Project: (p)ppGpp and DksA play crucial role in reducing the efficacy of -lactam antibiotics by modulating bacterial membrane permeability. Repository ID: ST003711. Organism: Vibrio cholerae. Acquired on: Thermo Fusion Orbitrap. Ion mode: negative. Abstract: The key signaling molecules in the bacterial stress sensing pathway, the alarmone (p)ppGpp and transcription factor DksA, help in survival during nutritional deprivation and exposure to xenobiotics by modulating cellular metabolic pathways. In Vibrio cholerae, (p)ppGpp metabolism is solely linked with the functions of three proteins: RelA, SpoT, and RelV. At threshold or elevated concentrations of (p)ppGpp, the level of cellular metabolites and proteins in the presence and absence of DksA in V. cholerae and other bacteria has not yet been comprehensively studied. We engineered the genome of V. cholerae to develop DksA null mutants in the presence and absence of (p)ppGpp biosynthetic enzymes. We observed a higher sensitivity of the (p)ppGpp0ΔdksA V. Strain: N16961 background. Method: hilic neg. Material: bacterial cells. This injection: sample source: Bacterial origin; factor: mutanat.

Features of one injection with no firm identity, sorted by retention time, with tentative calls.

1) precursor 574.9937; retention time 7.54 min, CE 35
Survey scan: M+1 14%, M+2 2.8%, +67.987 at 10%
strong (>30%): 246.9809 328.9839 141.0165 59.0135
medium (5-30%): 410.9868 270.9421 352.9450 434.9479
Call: Reads as inorganic or metal-containing ion.

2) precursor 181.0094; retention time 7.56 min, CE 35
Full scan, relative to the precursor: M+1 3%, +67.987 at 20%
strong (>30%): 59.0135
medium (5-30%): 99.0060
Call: Reads as salt cluster ion (C4H7O5Na2-).

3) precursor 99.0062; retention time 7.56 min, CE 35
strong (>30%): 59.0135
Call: Reads as salt cluster ion (C2H4O3Na-). This scan alone may not settle the call.

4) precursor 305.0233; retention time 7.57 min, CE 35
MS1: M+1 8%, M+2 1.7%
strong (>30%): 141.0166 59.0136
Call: Reads as salt cluster ion (C8H12O8Na3-).

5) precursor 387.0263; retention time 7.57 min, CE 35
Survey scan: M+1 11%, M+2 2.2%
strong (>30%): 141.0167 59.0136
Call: Reads as salt cluster ion (C10H15O10Na4-).

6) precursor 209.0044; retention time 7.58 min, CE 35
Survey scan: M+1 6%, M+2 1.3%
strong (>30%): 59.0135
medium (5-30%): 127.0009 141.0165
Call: Reads as salt cluster ion (C5H7O6Na2-).

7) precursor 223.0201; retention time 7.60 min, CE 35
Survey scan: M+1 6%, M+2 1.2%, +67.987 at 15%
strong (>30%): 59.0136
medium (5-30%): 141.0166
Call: Reads as salt cluster ion (C6H9O6Na2-).

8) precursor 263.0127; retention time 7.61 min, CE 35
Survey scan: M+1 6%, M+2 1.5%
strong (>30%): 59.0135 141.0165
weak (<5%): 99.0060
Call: Reads as salt cluster ion (C6H10O7Na3-).

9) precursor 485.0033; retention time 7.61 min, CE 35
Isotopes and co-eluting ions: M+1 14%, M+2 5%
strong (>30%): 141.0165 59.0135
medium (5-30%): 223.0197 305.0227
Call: Reads as salt cluster ion (C12H18O12Na4K-).

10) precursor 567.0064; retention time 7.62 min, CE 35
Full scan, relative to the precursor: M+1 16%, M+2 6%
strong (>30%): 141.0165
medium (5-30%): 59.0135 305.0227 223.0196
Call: Reads as salt cluster ion (C12H21O16PNa5-).

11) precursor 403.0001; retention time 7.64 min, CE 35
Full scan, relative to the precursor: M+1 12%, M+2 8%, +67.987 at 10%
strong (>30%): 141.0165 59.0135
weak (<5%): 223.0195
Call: Reads as salt cluster ion (C8H15O12PNa3-).

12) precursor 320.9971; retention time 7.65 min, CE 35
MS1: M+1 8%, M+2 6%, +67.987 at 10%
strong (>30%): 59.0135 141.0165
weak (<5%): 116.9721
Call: Reads as salt cluster ion (C8H12O8Na2K-).

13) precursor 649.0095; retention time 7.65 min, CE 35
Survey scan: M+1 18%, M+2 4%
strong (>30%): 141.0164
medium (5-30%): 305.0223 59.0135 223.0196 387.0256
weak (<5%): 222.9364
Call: Reads as salt cluster ion (C14H24O18PNa6-).

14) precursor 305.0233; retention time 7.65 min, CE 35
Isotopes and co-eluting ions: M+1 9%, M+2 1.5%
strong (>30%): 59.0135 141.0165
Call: Reads as salt cluster ion (C8H12O8Na3-).

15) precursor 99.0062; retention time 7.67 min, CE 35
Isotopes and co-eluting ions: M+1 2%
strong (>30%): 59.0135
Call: Reads as salt cluster ion (C2H4O3Na-). This scan alone may not settle the call.

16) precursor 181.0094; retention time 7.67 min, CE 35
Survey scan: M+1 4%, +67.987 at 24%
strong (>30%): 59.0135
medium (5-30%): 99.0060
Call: Reads as salt cluster ion (C4H7O5Na2-).

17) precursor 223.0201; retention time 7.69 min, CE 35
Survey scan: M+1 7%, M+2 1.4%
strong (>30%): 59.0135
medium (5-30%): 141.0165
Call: Reads as salt cluster ion (C6H9O6Na2-).

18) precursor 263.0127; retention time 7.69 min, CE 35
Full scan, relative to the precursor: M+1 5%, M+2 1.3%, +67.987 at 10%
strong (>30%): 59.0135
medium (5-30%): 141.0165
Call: Reads as salt cluster ion (C6H10O7Na3-).

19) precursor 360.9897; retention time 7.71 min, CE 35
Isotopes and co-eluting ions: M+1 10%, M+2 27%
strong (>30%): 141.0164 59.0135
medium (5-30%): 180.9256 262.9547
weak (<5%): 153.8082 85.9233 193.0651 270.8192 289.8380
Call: Reads as salt cluster ion (C6H13O11PNa3-).

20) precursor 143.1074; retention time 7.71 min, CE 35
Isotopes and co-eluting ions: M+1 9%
strong (>30%): 59.0135 [C2H3O2- loss of C6H12]
medium (5-30%): 61.0177 99.0060 143.1074 [C8H15O2- (precursor)]
weak (<5%): 60.9928
Call: Best ion formula, uncertain: C8H15O2-.

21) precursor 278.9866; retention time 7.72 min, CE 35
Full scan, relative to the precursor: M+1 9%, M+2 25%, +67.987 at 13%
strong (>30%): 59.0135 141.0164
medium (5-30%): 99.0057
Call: Reads as salt cluster ion (C4H10O9PNa2-).

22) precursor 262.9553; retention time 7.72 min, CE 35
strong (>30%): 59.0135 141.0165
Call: Reads as salt cluster ion (C4H6O8ClNa2-). The spectrum may be mixed.

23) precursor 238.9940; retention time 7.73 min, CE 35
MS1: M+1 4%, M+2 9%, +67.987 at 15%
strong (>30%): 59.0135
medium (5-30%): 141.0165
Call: Reads as salt cluster ion (C4H9O8PNa-).

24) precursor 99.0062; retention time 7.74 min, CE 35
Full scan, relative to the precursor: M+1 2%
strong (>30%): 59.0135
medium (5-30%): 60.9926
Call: Reads as salt cluster ion (C2H4O3Na-). This scan alone may not settle the call.

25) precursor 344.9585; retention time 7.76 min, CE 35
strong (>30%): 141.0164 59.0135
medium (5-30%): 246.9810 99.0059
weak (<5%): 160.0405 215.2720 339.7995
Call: No annotation. The spectrum may be mixed.

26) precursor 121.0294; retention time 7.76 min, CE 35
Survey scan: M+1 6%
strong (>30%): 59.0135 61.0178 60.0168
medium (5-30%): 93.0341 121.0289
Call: Ion C7H5O2-, likely [M-H]- of C7H6O2; structure open.

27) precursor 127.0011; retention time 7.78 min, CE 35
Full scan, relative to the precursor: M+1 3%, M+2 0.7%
strong (>30%): 59.0135 [C2H3O2- loss of CHNaO2]
Call: Ion C3H4NaO4-, likely [M+Na-2H]- of C3H6O4; structure open. Another ion of the same compound would help confirm this.

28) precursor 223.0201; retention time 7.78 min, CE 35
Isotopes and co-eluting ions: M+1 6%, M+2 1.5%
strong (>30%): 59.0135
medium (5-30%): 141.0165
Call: Reads as salt cluster ion (C6H9O6Na2-).

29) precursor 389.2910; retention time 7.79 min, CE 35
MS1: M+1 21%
strong (>30%): 59.0135 [C2H3O2-]
medium (5-30%): 141.0163 58.0324 359.0938 224.9329 287.9124 79.9434
Call: Best ion formula, uncertain: C21H41O6-.
